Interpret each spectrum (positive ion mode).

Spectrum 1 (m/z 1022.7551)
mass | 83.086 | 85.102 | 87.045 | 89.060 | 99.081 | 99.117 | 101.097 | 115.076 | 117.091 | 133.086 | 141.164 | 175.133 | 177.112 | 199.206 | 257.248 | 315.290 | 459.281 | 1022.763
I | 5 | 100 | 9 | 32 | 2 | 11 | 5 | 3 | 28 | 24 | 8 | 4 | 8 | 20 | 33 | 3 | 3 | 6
C51H108NO18+; most likely C51H104O18 as [M+NH4]+. No structure assigned. Confidence 0.72. Elutes at 10.5 min.
Peak assignments: 83.086: C6H11+; 85.102: C6H13+; 87.045: C4H7O2+; 89.060: C4H9O2+; 99.117: C7H15+; 101.097: C6H13O+; 117.091: C6H13O2+; 133.086: C6H13O3+; 141.164: C10H21+; 177.112: C8H17O4+; 199.206: C13H27O+; 257.248: C16H33O2+; 1022.763: C51H108NO18+ (precursor)

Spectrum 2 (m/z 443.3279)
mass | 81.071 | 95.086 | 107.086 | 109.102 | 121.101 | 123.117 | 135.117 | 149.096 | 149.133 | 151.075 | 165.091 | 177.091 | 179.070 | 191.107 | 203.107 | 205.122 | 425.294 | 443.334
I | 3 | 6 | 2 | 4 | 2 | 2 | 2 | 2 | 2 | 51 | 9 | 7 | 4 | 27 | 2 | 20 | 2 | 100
Fragments with one fitting formula: 109.102 C8H13+, 95.086 C7H11+, 81.071 C6H9+. Formula candidates: C27H43N2O3+ 0.43; C25H48O4P+ 0.23. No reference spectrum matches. Elutes at 10.1 min.

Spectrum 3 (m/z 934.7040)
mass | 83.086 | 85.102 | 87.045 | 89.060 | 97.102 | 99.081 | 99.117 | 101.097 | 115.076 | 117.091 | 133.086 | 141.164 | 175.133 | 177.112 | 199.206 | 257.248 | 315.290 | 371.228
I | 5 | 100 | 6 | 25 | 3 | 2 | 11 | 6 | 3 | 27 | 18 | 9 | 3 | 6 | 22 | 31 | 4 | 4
Fragments with one fitting formula: 141.164 C10H21+, 133.086 C6H13O3+, 117.091 C6H13O2+, 101.097 C6H13O+, 99.117 C7H15+, 89.060 C4H9O2+, 87.045 C4H7O2+, 85.102 C6H13+. Formula: undetermined. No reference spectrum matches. Elutes at 10.6 min.

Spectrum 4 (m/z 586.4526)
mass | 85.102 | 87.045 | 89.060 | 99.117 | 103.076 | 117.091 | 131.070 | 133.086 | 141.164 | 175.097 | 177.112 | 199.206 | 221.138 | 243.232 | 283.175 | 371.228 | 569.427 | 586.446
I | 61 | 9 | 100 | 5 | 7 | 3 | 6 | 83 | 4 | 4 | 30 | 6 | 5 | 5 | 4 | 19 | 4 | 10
[M+NH4]+ of C29H60O10; a weak lead is CCCCCCCCCCCOCCOCCOCCOCCOCCOCCOCCOCCOCCO or something close to it. Confidence 0.68. Elutes at 9.5 min.
Peak assignments: 85.102: C6H13+; 87.045: C4H7O2+; 89.060: C4H9O2+; 99.117: C7H15+; 103.076: C5H11O2+; 131.070: C6H11O3+; 133.086: C6H13O3+; 177.112: C8H17O4+; 199.206: C13H27O+; 221.138: C10H21O5+; 243.232: C15H31O2+; 371.228: C16H35O9+; 569.427: C29H61O10+ (loss of NH3)
Structure candidates for C29H60O10 [M+NH4]+, most likely first: 0.68 CCCCCCCCCCCOCCOCCOCCOCCOCCOCCOCCOCCOCCO; 0.32 none of these

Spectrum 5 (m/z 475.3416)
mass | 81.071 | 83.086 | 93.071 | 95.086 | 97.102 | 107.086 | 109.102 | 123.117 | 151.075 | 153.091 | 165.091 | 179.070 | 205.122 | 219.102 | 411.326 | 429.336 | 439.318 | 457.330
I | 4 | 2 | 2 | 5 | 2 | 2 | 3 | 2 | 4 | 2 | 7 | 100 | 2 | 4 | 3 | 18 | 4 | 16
Ion formula C29H47O5+; adduct and structure open. This scan alone may not settle the call. Confidence 0.95. Elutes at 10.4 min.
Peak assignments: 95.086: C7H11+; 165.091: C10H13O2+; 179.070: C10H11O3+; 429.336: C28H45O3+ (loss of CH2O2); 457.330: C29H45O4+ (loss of H2O)

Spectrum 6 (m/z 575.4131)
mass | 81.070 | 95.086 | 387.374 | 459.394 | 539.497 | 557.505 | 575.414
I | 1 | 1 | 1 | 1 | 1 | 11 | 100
Ion formula C29H60NaO9+; adduct and structure open. This ion alone may not settle the call. Elutes at 10.1 min.

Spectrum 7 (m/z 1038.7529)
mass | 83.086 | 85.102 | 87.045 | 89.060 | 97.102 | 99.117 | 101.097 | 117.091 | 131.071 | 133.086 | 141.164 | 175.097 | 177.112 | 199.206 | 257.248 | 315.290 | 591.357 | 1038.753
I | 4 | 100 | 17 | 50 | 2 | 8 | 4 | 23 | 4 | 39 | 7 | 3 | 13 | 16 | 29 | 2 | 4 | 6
Ion formula probably C51H108NO19+. Confidence 0.58. Elutes at 10.2 min.
Peak assignments: 83.086: C6H11+; 85.102: C6H13+; 87.045: C4H7O2+; 89.060: C4H9O2+; 99.117: C7H15+; 101.097: C6H13O+; 117.091: C6H13O2+; 133.086: C6H13O3+; 141.164: C10H21+; 177.112: C8H17O4+; 199.206: C13H27O+; 257.248: C16H33O2+; 1038.753: C51H108NO19+ (precursor)
Structure candidates for C51H104O19 [M+NH4]+, most likely first: 0.19 CCCCCCCCCCCCCCCOCCOCCOCCOCCOCCOCCOCCOCCOCCOCCOCCOCCOCCOCCOCCOCCOCCOCCO; 0.03 CCCCCCCCCCCCCOCC(C)OCC(C)OCCOCCOCCOCCOCCOCCOCCOCCOCCOCCOCCOCCOCCOCCOCCOCCO (in silico); 0.03 CCCCCCCCCCCCCOCCOCCOCCOCCOCCOCCOCCOCCOCCOCCOCCOCCOCCOCCOCCOCCOCCOCCOCC (in silico); 0.75 none of these

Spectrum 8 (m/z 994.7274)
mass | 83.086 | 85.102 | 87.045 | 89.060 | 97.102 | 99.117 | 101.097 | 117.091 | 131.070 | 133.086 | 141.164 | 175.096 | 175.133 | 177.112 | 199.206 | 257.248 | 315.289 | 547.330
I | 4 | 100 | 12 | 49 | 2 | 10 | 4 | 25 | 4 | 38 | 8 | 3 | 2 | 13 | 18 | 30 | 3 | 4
C49H104NO18+; most likely C49H100O18 as [M+NH4]+. No structure assigned. Confidence 0.78. Elutes at 10.2 min.
Peak assignments: 83.086: C6H11+; 85.102: C6H13+; 87.045: C4H7O2+; 89.060: C4H9O2+; 99.117: C7H15+; 101.097: C6H13O+; 117.091: C6H13O2+; 131.070: C6H11O3+; 133.086: C6H13O3+; 141.164: C10H21+; 177.112: C8H17O4+; 199.206: C13H27O+; 257.248: C16H33O2+
Structure candidates for C49H100O18 [M+NH4]+, most likely first: 0.44 CCCCCCCCCCCCCCCOCCOCCOCCOCCOCCOCCOCCOCCOCCOCCOCCOCCOCCOCCOCCOCCOCCO; 0.56 none of these

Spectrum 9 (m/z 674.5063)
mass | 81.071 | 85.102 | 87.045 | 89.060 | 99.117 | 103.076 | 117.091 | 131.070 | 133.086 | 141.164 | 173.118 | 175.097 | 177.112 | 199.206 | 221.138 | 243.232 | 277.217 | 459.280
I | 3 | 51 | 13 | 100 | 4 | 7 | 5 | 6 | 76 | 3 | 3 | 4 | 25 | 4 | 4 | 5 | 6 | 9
[M+NH4]+ of C33H68O12; a weak lead is CCCCCCCCCCCOCCOCCOCCOCCOCCOCCOCCOCCOCCOCCOCCO or something close to it. Confidence 0.60. Elutes at 9.5 min.
Peak assignments: 85.102: C6H13+; 87.045: C4H7O2+; 89.060: C4H9O2+; 103.076: C5H11O2+; 117.091: C6H13O2+; 131.070: C6H11O3+; 133.086: C6H13O3+; 175.097: C8H15O4+; 177.112: C8H17O4+; 199.206: C13H27O+; 243.232: C15H31O2+; 277.217: C18H29O2+; 459.280: C20H43O11+
Structure candidates for C33H68O12 [M+NH4]+, most likely first: 0.60 CCCCCCCCCCCOCCOCCOCCOCCOCCOCCOCCOCCOCCOCCOCCO; 0.40 none of these

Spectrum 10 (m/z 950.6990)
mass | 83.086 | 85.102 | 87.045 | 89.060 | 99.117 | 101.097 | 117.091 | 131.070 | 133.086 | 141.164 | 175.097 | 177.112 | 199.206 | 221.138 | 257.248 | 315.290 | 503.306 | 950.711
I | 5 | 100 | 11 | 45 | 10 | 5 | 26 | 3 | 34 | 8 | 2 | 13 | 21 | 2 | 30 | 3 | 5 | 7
C47H100NO17+; most likely C47H96O17 as [M+NH4]+. No structure assigned. Confidence 0.89. Elutes at 10.2 min.
Peak assignments: 83.086: C6H11+; 85.102: C6H13+; 87.045: C4H7O2+; 89.060: C4H9O2+; 99.117: C7H15+; 101.097: C6H13O+; 117.091: C6H13O2+; 133.086: C6H13O3+; 141.164: C10H21+; 177.112: C8H17O4+; 199.206: C13H27O+; 257.248: C16H33O2+; 503.306: C22H47O12+; 950.711: C47H100NO17+ (precursor)
Structure candidates for C47H96O17 [M+NH4]+, most likely first: 0.29 CCCCCCCCCCCCCCCOCCOCCOCCOCCOCCOCCOCCOCCOCCOCCOCCOCCOCCOCCOCCOCCO; 0.71 none of these

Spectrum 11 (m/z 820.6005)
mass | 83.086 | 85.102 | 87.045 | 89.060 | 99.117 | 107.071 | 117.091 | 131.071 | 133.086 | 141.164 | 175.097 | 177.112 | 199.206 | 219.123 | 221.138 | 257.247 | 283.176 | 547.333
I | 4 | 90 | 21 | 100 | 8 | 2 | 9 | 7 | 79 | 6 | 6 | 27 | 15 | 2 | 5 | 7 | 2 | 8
[M+NH4]+ of C40H82O15; a weak lead is CCCCCCCCCCCCOCCOCCOCCOCCOCCOCCOCCOCCOCCOCCOCCOCCOCCOCCO or something close to it. Confidence 0.54. Elutes at 9.6 min.
Peak assignments: 85.102: C6H13+; 87.045: C4H7O2+; 89.060: C4H9O2+; 99.117: C7H15+; 117.091: C6H13O2+; 131.071: C6H11O3+; 133.086: C6H13O3+; 141.164: C10H21+; 175.097: C8H15O4+; 177.112: C8H17O4+; 199.206: C13H27O+; 221.138: C10H21O5+; 257.247: C16H33O2+; 547.333: C24H51O13+
Structure candidates for C40H82O15 [M+NH4]+, most likely first: 0.54 CCCCCCCCCCCCOCCOCCOCCOCCOCCOCCOCCOCCOCCOCCOCCOCCOCCOCCO; 0.46 none of these

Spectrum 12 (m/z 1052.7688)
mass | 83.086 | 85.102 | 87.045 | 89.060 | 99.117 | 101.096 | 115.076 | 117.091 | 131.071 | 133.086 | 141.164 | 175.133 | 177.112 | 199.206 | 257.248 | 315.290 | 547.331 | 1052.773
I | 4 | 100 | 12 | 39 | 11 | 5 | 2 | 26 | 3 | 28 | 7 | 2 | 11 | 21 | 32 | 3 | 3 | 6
[M+NH4]+ of C52H106O19; a weak lead is CCCCCCCCCCCCCCCCOCCOCCOCCOCCOCCOCCOCCOCCOCCOCCOCCOCCOCCOCCOCCOCCOCCOCCO or something close to it. Confidence 0.62. Elutes at 10.3 min.
Peak assignments: 83.086: C6H11+; 85.102: C6H13+; 87.045: C4H7O2+; 89.060: C4H9O2+; 99.117: C7H15+; 101.096: C6H13O+; 117.091: C6H13O2+; 133.086: C6H13O3+; 141.164: C10H21+; 177.112: C8H17O4+; 199.206: C13H27O+; 257.248: C16H33O2+; 1052.773: C52H110NO19+ (precursor)
Structure candidates for C52H106O19 [M+NH4]+, most likely first: 0.62 CCCCCCCCCCCCCCCCOCCOCCOCCOCCOCCOCCOCCOCCOCCOCCOCCOCCOCCOCCOCCOCCOCCOCCO; 0.38 none of these

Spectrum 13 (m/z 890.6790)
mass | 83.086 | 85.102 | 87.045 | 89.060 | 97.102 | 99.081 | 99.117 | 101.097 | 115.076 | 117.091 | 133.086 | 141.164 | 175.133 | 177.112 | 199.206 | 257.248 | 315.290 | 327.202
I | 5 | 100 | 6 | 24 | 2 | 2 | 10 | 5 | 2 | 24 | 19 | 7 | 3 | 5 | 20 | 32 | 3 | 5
Ion formula probably C45H96NO15+. Confidence 0.61. Elutes at 10.6 min.
Peak assignments: 83.086: C6H11+; 85.102: C6H13+; 87.045: C4H7O2+; 89.060: C4H9O2+; 99.117: C7H15+; 101.097: C6H13O+; 117.091: C6H13O2+; 133.086: C6H13O3+; 141.164: C10H21+; 177.112: C8H17O4+; 199.206: C13H27O+; 257.248: C16H33O2+; 327.202: C14H31O8+
Structure candidates for C45H92O15 [M+NH4]+, most likely first: 0.19 CCCCCCCCCCOCC(C)OCC(C)OCC(C)OCC(C)OCC(C)OCC(C)OCC(C)OCCOCCOCCOCCOCCOCCOCCO (in silico); 0.81 none of these

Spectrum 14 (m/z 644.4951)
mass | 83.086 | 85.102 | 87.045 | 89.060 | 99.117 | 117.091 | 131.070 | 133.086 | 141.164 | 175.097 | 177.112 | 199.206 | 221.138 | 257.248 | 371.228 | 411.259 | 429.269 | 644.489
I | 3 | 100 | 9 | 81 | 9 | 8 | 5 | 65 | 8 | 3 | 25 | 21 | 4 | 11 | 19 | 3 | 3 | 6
[M+NH4]+ of C32H66O11; a weak lead is CCCCCCCCCCCCOCCOCCOCCOCCOCCOCCOCCOCCOCCOCCO or something close to it. Confidence 0.64. Elutes at 9.7 min.
Peak assignments: 85.102: C6H13+; 87.045: C4H7O2+; 89.060: C4H9O2+; 99.117: C7H15+; 117.091: C6H13O2+; 131.070: C6H11O3+; 133.086: C6H13O3+; 141.164: C10H21+; 177.112: C8H17O4+; 199.206: C13H27O+; 221.138: C10H21O5+; 257.248: C16H33O2+; 371.228: C16H35O9+; 644.489: C32H70NO11+ (precursor)
Structure candidates for C32H66O11 [M+NH4]+, most likely first: 0.64 CCCCCCCCCCCCOCCOCCOCCOCCOCCOCCOCCOCCOCCOCCO; 0.03 CC(C)CC(C)CC(CC(C)C)OCCOCCOCCOCCOCCOCCOCCOCCOCCOCCO; 0.33 none of these

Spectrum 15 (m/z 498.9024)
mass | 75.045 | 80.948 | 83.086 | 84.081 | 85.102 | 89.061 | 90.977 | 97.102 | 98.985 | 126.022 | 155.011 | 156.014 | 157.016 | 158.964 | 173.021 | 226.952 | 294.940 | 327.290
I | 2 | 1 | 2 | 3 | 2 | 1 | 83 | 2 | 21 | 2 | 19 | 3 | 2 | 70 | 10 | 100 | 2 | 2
Reads as salt cluster ion (C7H3O10F6Na6+). Confidence 0.96. Elutes at 13.7 min.

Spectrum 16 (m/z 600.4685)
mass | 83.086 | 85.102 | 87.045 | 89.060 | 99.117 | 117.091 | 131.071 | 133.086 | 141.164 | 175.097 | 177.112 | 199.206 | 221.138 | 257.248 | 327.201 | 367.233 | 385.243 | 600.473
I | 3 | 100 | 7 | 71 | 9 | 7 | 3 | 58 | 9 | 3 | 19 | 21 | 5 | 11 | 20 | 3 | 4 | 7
[M+NH4]+ of C30H62O10; a weak lead is CCCCCCCCCCOCC(C)OCC(C)OCCOCCOCCOCCOCCOCCOCCO or something close to it. Class: Organooxygen compounds. Confidence 0.52. Elutes at 9.7 min.
Peak assignments: 85.102: C6H13+; 87.045: C4H7O2+; 89.060: C4H9O2+; 99.117: C7H15+; 117.091: C6H13O2+; 133.086: C6H13O3+; 141.164: C10H21+; 177.112: C8H17O4+; 199.206: C13H27O+; 221.138: C10H21O5+; 257.248: C16H33O2+; 327.201: C14H31O8+; 600.473: C30H66NO10+ (precursor)
Structure candidates for C30H62O10 [M+NH4]+, most likely first: 0.52 CCCCCCCCCCOCC(C)OCC(C)OCCOCCOCCOCCOCCOCCOCCO; 0.03 Polidocanol, CCCCCCCCCCCCOCCOCCOCCOCCOCCOCCOCCOCCOCCO; 0.45 none of these

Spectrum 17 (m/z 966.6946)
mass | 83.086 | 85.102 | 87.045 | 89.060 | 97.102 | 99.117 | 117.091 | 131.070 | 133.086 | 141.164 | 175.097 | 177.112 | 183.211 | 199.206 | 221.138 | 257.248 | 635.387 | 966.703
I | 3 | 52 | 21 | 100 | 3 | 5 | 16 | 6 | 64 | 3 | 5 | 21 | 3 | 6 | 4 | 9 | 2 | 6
[M+NH4]+ of C47H96O18; a weak lead is CCCCCCCCCCCCCOCCOCCOCCOCCOCCOCCOCCOCCOCCOCCOCCOCCOCCOCCOCCOCCOCCO or something close to it. Confidence 0.51. Elutes at 9.8 min.
Peak assignments: 85.102: C6H13+; 87.045: C4H7O2+; 89.060: C4H9O2+; 99.117: C7H15+; 117.091: C6H13O2+; 131.070: C6H11O3+; 133.086: C6H13O3+; 175.097: C8H15O4+; 177.112: C8H17O4+; 199.206: C13H27O+; 221.138: C10H21O5+; 257.248: C16H33O2+; 966.703: C47H100NO18+ (precursor)
Structure candidates for C47H96O18 [M+NH4]+, most likely first: 0.30 CCCCCCCCCCCCCOCCOCCOCCOCCOCCOCCOCCOCCOCCOCCOCCOCCOCCOCCOCCOCCOCCO; 0.11 CC(C)CCCCCCCCCCOCCOCCOCCOCCOCCOCCOCCOCCOCCOCCOCCOCCOCCOCCOCCOCCOCCO; 0.59 none of these

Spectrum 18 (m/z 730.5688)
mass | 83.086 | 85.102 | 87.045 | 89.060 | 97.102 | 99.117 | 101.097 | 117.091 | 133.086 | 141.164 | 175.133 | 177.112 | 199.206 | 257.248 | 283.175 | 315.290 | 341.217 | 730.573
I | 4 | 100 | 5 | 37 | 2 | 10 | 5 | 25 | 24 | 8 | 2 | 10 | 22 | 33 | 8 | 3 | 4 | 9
Fragments with one fitting formula: 141.164 C10H21+, 133.086 C6H13O3+, 117.091 C6H13O2+, 101.097 C6H13O+, 99.117 C7H15+, 89.060 C4H9O2+, 85.102 C6H13+. Formula: undetermined. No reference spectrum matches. Elutes at 10.3 min.

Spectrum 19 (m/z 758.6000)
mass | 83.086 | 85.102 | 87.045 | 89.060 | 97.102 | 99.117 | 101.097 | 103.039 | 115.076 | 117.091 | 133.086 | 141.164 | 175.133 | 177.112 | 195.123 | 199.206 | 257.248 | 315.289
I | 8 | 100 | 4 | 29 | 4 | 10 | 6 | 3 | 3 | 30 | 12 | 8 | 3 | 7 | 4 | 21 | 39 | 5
Ion formula probably C39H84NO12+. This scan alone may not settle the call. Confidence 0.70. Elutes at 10.6 min.
Peak assignments: 83.086: C6H11+; 85.102: C6H13+; 87.045: C4H7O2+; 89.060: C4H9O2+; 97.102: C7H13+; 99.117: C7H15+; 101.097: C6H13O+; 117.091: C6H13O2+; 133.086: C6H13O3+; 141.164: C10H21+; 177.112: C8H17O4+; 199.206: C13H27O+; 257.248: C16H33O2+; 315.289: C19H39O3+

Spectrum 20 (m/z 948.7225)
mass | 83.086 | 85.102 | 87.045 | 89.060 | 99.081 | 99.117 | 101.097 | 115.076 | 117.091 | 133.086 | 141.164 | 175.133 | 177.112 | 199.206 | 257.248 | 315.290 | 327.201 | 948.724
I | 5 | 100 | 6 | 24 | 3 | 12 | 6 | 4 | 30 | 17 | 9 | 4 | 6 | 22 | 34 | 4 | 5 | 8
Fragments with one fitting formula: 141.164 C10H21+, 133.086 C6H13O3+, 117.091 C6H13O2+, 101.097 C6H13O+, 99.117 C7H15+, 89.060 C4H9O2+, 87.045 C4H7O2+, 85.102 C6H13+. Formula: undetermined. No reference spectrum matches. Elutes at 10.7 min.

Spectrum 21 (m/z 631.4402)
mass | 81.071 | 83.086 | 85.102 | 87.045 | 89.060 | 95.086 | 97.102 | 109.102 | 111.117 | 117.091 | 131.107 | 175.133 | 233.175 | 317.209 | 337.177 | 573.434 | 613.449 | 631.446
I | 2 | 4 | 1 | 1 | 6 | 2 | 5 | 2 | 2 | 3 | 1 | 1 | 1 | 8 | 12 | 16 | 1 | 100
Fragments with one fitting formula: 117.091 C6H13O2+, 111.117 C8H15+, 109.102 C8H13+, 97.102 C7H13+, 95.086 C7H11+, 89.060 C4H9O2+, 87.045 C4H7O2+, 85.102 C6H13+, 83.086 C6H11+, 81.071 C6H9+. Formula: undetermined. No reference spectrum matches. Elutes at 10.6 min.

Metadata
Sample origin: Mus musculus
MS platform: Q Exactive
Preparation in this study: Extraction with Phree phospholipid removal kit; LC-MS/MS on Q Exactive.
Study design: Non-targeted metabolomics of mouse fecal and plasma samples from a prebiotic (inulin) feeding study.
This injection: material: feces; extract: Phree phospholipid removal kit; treatment: inulin prebiotic
Project: Plasma and Fecal Samples
